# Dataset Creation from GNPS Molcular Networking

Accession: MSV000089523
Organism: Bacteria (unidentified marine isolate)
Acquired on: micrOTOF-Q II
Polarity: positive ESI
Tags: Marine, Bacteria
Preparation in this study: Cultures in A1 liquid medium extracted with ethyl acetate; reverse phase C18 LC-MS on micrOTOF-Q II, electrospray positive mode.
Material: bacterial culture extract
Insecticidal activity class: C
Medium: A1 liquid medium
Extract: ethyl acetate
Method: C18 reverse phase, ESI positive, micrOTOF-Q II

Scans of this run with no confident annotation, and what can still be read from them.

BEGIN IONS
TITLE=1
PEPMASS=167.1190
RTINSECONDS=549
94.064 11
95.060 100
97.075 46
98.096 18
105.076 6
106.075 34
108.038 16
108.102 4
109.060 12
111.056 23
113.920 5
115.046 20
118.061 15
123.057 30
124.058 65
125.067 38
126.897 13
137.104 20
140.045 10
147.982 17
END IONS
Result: C9H15N2O+; most likely C9H14N2O as [M+H]+. No structure assigned. Much of the strong signal is not assigned to this ion.

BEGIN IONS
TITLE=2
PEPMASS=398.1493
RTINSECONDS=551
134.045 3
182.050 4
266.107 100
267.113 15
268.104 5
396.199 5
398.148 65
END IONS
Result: C16H24N5O5S+; most likely C16H23N5O5S as [M+H]+. No structure assigned. Class: Purine nucleosides. (p = 0.83).
Candidates for C16H23N5O5S [M+H]+, with the chance of each: 0.15 2-Methylthioribosyl-trans-zeatin, CSc1nc(NCC=C(C)CO)c2ncn(C3OC(CO)C(O)C3O)c2n1; 0.11 CSc1nc(NC(O)C=C(C)C)c2ncn(C3OC(CO)C(O)C3O)c2n1; 0.74 not listed
Peak formulas, by exact mass: m/z 266.107 C11H16N5OS+ loss of C5H8O4; m/z 398.148 precursor

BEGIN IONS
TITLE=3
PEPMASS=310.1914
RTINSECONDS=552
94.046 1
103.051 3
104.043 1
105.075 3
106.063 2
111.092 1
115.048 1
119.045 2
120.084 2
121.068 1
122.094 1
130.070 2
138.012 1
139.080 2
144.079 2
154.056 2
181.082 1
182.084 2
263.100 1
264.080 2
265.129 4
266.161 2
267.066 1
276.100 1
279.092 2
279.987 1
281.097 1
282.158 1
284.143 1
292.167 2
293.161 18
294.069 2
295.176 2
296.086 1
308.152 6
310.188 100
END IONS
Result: Losses from the precursor: NH3 to 293.161. Low-mass fragments fit 111.092 C6H11N2+.

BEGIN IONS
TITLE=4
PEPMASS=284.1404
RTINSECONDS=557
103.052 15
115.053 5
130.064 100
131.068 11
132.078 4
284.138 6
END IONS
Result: Tentatively cyclo(L-Trp-L-Pro), O=C1NC(Cc2c[nH]c3ccccc23)C(=O)N2CCCC12 or a related isomer (C16H17N3O2, [M+H]+). (p = 0.54).
Candidates for C16H17N3O2 [M+H]+, with the chance of each: 0.40 cyclo(L-Trp-L-Pro), O=C1NC(Cc2c[nH]c3ccccc23)C(=O)N2CCCC12; 0.60 not listed
Peak formulas, by exact mass: m/z 103.052 C8H7+ loss of C8H11N3O2; m/z 115.053 C9H7+ loss of C7H11N3O2; m/z 130.064 C9H8N+ loss of C7H10N2O2; m/z 284.138 precursor

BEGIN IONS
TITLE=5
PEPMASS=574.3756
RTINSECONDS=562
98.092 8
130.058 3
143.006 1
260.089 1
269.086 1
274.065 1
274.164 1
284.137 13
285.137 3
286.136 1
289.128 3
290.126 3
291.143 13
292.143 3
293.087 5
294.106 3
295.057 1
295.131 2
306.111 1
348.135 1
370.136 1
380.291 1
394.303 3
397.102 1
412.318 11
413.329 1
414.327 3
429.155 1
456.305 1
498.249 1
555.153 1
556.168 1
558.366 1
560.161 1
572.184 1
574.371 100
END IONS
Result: C33H52NO7+; most likely C33H51NO7 as [M+H]+. No structure assigned. A better scan would help confirm this. (p = 0.71).
Peak formulas, by exact mass: m/z 260.089 C14H14NO4+; m/z 274.164 C13H24NO5+; m/z 289.128 C13H21O7+; m/z 291.143 C13H23O7+; m/z 295.057 C17H11O5+; m/z 295.131 C19H19O3+; m/z 306.111 C19H16NO3+; m/z 380.291 C26H38NO+ loss of C7H14O6; m/z 412.318 C27H42NO2+ loss of C6H10O5; m/z 574.371 precursor

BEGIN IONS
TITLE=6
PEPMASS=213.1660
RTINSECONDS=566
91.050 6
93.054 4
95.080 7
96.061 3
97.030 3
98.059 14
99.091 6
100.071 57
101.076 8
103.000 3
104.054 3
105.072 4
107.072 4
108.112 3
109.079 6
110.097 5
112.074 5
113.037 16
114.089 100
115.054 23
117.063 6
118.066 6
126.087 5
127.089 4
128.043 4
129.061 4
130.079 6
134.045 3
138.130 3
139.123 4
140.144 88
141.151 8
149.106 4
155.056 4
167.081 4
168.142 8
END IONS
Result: Not annotated.

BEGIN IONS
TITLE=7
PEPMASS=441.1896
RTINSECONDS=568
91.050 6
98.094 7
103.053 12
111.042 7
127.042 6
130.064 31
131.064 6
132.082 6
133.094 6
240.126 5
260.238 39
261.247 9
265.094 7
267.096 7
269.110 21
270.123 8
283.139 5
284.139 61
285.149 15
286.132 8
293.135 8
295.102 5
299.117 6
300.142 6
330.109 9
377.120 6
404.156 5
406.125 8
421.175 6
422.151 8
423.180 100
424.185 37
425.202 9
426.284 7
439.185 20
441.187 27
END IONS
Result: Best ion formula, uncertain: C18H29N6O5S+. This ion alone may not settle the call. (p = 0.59).
Peak formulas, by exact mass: m/z 91.050 C2H7N2O2+; m/z 103.053 C8H7+; m/z 130.064 C9H8N+; m/z 131.064 C5H11N2S+; m/z 132.082 C6H14NS+; m/z 267.096 C12H15N2O5+ loss of C6H14N4S; m/z 283.139 C12H19N4O4+ loss of C6H10N2OS; m/z 286.132 C11H20N5O2S+ loss of C7H9NO3; m/z 299.117 C12H19N4O3S+ loss of C6H10N2O2; m/z 330.109 C13H20N3O5S+ loss of C5H9N3; m/z 423.180 C18H27N6O4S+ loss of H2O; m/z 441.187 precursor

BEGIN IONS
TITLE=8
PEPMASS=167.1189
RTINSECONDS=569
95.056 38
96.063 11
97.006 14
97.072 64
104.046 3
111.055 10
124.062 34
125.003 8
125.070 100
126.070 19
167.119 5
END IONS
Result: Losses from the precursor: C3H6 to 125.070. Low-mass fragments fit 111.055 C5H7N2O+.

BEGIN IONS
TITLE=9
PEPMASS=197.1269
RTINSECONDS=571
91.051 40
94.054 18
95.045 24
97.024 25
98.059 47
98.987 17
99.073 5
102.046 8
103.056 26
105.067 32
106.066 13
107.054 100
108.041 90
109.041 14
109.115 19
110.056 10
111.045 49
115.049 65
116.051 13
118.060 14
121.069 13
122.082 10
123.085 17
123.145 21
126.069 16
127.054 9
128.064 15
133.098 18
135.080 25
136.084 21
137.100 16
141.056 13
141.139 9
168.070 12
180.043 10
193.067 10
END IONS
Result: Low-mass fragments fit 141.139 C8H17N2+, 115.049 C4H7N2O2+, 106.066 C7H8N+.

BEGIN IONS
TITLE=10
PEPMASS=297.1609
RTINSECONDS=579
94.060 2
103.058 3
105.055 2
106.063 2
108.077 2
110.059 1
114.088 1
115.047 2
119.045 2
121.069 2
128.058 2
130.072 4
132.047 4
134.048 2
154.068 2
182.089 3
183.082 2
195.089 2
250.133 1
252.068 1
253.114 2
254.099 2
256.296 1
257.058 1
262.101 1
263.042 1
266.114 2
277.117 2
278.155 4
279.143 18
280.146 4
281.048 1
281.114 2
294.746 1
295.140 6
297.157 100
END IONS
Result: C18H21N2O2+; most likely C18H20N2O2 as [M+H]+. No structure assigned.

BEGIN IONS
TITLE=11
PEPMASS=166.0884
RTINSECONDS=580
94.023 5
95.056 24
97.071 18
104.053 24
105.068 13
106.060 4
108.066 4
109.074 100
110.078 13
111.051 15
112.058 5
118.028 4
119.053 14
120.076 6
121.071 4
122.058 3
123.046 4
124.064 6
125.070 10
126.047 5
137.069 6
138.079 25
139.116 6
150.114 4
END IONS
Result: Best ion formula, uncertain: C9H12NO2+. This spectrum alone may not be enough to confirm it. Much of the strong signal is not assigned to this ion.

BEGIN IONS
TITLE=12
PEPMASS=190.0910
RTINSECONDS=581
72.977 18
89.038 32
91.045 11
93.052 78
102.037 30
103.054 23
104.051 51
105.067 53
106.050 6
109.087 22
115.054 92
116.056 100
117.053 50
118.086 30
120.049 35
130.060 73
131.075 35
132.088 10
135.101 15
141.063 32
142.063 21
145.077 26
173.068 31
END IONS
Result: Low-mass fragments fit 118.086 C5H12NO2+.

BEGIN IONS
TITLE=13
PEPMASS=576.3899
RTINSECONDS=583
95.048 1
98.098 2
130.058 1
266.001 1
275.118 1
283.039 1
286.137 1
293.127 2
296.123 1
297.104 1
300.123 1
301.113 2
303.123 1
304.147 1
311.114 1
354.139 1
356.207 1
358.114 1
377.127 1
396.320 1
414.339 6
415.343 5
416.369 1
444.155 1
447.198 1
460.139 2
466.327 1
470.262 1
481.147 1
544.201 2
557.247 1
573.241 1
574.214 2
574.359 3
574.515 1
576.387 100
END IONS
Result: Best ion formula, uncertain: C33H54NO7+. A better scan would help confirm this.

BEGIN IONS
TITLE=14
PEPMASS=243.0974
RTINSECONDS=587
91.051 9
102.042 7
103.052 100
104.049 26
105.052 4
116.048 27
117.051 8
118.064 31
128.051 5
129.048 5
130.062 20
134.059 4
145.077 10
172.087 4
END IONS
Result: Low-mass fragments fit 104.049 C7H6N+.

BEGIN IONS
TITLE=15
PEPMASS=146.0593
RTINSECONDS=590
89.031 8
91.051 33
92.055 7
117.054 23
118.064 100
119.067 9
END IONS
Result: Losses from the precursor: CO to 118.064.

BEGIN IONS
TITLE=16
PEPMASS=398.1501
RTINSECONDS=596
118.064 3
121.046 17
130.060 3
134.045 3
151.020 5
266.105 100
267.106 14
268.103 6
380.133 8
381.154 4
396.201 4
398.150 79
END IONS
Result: C16H24N5O5S+; most likely C16H23N5O5S as [M+H]+. No structure assigned. Class: Purine nucleosides. (p = 0.77).
Candidates for C16H23N5O5S [M+H]+, with the chance of each: 0.15 2-Methylthioribosyl-trans-zeatin, CSc1nc(NCC=C(C)CO)c2ncn(C3OC(CO)C(O)C3O)c2n1; 0.11 CSc1nc(NC(O)C=C(C)C)c2ncn(C3OC(CO)C(O)C3O)c2n1; 0.74 not listed
Peak formulas, by exact mass: m/z 151.020 C8H7OS+; m/z 268.103 C10H14N5O4+ loss of C6H10OS; m/z 398.150 precursor
